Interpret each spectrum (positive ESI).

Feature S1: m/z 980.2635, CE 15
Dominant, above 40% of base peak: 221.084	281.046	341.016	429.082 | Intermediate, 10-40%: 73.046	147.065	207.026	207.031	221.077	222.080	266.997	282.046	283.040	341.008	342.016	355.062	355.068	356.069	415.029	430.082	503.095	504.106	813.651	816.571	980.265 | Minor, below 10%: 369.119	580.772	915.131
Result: Likely siloxane background ion. A better scan would help confirm this. (p = 0.93). RT 22.2 min.

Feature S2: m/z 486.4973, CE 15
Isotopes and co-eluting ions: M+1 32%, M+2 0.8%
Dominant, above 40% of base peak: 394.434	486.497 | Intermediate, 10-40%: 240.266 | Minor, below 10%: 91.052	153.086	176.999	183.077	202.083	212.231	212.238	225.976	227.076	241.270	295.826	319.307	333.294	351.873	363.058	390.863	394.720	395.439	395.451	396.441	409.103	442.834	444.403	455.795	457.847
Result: Best ion formula, uncertain: C34H64N+. A better scan would help confirm this. RT 22.2 min.

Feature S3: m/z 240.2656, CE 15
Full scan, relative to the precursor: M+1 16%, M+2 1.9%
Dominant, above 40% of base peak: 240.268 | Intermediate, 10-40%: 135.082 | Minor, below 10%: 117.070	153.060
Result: Best ion formula, uncertain: C16H34N+. Possibly formed in the source. RT 22.2 min.

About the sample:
Acquired on: Waters SYNAPT G2-S
